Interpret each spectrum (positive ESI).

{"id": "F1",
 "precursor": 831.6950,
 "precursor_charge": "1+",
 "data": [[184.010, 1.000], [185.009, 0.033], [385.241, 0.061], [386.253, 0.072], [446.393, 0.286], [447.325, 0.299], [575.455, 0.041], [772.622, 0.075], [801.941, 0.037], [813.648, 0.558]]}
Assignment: Tentative composition C47H96N2O7P+. A better scan would help confirm this. Eluted at 22.8 min.

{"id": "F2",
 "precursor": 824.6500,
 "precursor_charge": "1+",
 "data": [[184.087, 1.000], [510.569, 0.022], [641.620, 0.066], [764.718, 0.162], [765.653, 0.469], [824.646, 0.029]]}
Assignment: Tentative composition C48H91NO7P+. A better scan would help confirm this. Eluted at 22.7 min.

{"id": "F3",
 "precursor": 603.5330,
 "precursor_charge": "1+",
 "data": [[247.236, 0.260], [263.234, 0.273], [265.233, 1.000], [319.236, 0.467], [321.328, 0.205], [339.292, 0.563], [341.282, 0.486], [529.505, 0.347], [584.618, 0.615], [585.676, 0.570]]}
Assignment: Tentative composition C39H71O4+. Some main peaks are unassigned, so the spectrum may be mixed. Eluted at 23.5 min.

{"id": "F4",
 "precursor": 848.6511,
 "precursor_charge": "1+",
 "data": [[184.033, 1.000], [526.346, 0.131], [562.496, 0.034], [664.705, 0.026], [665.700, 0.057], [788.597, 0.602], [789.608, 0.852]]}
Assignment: Ion formula C50H91NO7P+; adduct and structure open. A better scan would help confirm this. Eluted at 22.8 min.

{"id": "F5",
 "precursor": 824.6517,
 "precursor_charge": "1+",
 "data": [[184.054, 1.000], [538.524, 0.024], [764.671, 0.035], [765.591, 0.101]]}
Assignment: Tentative composition C48H91NO7P+. Eluted at 23.1 min.

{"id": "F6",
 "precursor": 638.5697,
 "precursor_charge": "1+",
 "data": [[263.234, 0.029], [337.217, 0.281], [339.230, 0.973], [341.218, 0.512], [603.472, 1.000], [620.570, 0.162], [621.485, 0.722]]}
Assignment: Tentative composition C39H76NO5+. Some main peaks are unassigned, so the spectrum may be mixed. Eluted at 23.5 min.

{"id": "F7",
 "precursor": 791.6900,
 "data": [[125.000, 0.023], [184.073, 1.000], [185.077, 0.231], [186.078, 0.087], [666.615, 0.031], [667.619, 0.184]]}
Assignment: Tentatively the lipid PE-Cer 43:0;O2 (C45H93N2O6P, [M+H]+). The selected precursor is its M+2 isotope peak. Estimated probability 0.60. Eluted at 23.7 min.

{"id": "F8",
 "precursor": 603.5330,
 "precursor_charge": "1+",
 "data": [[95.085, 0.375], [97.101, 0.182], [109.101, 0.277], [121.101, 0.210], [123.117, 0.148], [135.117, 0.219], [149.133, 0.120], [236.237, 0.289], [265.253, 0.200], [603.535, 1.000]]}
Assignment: Likely formula C39H72O5 ([M+H-H2O]+, ion C39H71O4+). Estimated probability 0.87. Eluted at 23.5 min.
Annotated peaks: 95.085 C7H11+; 97.101 C7H13+; 109.101 C8H13+; 121.101 C9H13+; 123.117 C9H15+; 135.117 C10H15+; 149.133 C11H17+; 265.253 C18H33O+; 603.535 C39H71O4+ (precursor)

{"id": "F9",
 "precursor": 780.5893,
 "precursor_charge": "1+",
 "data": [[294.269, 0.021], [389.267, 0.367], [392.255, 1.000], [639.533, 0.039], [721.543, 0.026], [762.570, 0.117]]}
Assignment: Tentatively the lipid PE 40:3 (C45H84NO8P, [M+H-H2O]+). Estimated probability 0.65. Eluted at 22.8 min.
Annotated peaks: 389.267 C24H37O4+; 392.255 C19H39NO5P+

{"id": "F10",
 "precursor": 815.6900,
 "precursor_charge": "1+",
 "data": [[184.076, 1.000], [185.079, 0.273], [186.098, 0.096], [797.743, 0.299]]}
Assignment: Tentatively the lipid SM 42:2;O2 (C47H93N2O6P, [M+H]+). The selected precursor is its M+2 isotope peak. Estimated probability 0.70. Eluted at 23.5 min.

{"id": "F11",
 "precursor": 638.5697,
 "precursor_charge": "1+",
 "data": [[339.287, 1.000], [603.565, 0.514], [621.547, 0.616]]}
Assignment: Tentative composition C39H76NO5+. A better scan would help confirm this. Eluted at 23.4 min.

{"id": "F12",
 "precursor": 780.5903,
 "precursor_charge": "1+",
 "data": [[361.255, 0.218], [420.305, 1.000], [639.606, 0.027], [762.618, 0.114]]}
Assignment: Tentative composition C45H83NO7P+. A better scan would help confirm this. Eluted at 23.1 min.

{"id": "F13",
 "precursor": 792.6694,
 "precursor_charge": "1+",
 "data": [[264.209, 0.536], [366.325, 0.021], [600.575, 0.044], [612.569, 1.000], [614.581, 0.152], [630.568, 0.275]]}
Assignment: Probably HexCer 42:2;O2, C48H91NO8, as [M+H-H2O]+. A better scan would help confirm this. Estimated probability 0.73. Eluted at 23.5 min.
Annotated peaks: 264.209 C17H28O2+•; 614.581 C45H74+•; 630.568 C37H76NO6+ (loss of C11H14O)

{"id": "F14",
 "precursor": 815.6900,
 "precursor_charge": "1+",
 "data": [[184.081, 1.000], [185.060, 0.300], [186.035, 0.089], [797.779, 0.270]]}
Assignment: Tentative composition C47H94N2O6P+. The selected precursor is its M+2 isotope peak. Eluted at 23.3 min.

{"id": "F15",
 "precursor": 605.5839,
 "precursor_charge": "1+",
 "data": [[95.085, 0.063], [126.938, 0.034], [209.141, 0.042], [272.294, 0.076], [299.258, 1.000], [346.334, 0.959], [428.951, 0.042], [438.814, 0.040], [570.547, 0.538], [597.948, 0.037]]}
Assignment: Likely inorganic or metal-containing ion. A better scan would help confirm this. Estimated probability 0.78. Eluted at 22.7 min.

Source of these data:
Mass spectrometer: LTQ Velos ETD
Study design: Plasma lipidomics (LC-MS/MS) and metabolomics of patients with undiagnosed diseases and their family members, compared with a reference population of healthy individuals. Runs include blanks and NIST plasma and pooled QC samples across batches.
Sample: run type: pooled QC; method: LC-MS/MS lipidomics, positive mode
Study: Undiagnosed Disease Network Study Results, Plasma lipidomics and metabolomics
